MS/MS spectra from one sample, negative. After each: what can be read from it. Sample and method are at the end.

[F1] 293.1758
strong (>30%): 193.1598 [C13H21O- loss of C4H4O3] 293.1768 [C17H25O4- (precursor)] 249.1847
medium (5-30%): 61.9883 192.1159 [C12H16O2-•] 236.1051 [C13H16O4-•] 221.1546 [C14H21O2- loss of C3H4O2] 208.0728 59.0139 [C2H3O2-] 112.9857
weak (<5%): 194.1626 211.9295 166.0627
Interpretation: The ion is C17H25O4-. A better scan would help confirm this. Estimated probability 0.93. It comes off at 22.2 min. CE 30.

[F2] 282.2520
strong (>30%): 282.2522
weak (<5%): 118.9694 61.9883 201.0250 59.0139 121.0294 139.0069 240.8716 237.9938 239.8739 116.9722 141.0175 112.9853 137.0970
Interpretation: Best ion formula, uncertain: C18H33O2-. The selected precursor is its M+1 isotope peak. It comes off at 22.2 min. CE 30.

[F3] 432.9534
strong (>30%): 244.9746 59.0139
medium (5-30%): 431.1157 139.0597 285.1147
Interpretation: Reads as inorganic or metal-containing ion. A better scan would help confirm this. Estimated probability 0.78. It comes off at 22.2 min. CE 30.

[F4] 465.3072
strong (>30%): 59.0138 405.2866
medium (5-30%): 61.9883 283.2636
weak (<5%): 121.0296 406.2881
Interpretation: Mass differences fit C2H4O2 to 405.2866. Candidate ion formulas, none certain: C23H45O9-, score 0.62. If C23H45O9-: fragments: 405.2866 C21H41O7-, 283.2636 C18H35O2-, 121.0296 C7H5O2-, 59.0138 C2H3O2-. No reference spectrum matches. It comes off at 22.2 min. CE 30.

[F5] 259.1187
strong (>30%): 121.0298 [C7H5O2- loss of C5H14O4] 259.1194 [C12H19O6- (precursor)] 59.0139 [C2H3O2-] 99.0449 [C5H7O2- loss of C7H12O4] 79.9969
Interpretation: Best ion formula, uncertain: C12H19O6-. Estimated probability 0.54. It comes off at 22.2 min. CE 30.
Ranked candidates for C12H20O6 [M-H]-: CC(C)=C(O)C(O)C(O)C(O)C1(O)C(=O)C1(C)C, p=0.18; none of these, p=0.82

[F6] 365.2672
strong (>30%): 283.2645 [C18H35O2- loss of C2H3NaO2]
medium (5-30%): 365.2684 [C20H38NaO4- (precursor)] 59.0138 [C2H3O2-] 179.8336 197.1921 [C13H25O- loss of C7H13NaO3]
Interpretation: Best ion formula, uncertain: C20H38NaO4-. Another ion of the same compound would help confirm this. Estimated probability 0.83. It comes off at 22.2 min. CE 30.

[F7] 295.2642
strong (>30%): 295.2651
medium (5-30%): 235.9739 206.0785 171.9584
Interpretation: Best ion formula, uncertain: C19H35O2-. A better scan would help confirm this. It comes off at 22.2 min. CE 30.

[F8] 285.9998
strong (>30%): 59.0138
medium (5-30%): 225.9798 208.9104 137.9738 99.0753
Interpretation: Candidate ion formulas, none certain: C7H10Cl2N3O5-, score 0.10; C6H10ClN3O6P-, score 0.09. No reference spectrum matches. The spectrum may be mixed. It comes off at 22.2 min. CE 30.

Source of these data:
Organism or sample type: Caenorhabditis elegans
Instrument: Thermo Orbitrap ID-X Tribrid
Sample: genotype: osm-8(dr170) mutant; method: negative mode lipidomics, C18; material: whole worms (day 1 adults); time: day 1 adult; medium: NGM plates with OP50, 51 mM NaCl; sample source: C.Elegans tissue
Dataset: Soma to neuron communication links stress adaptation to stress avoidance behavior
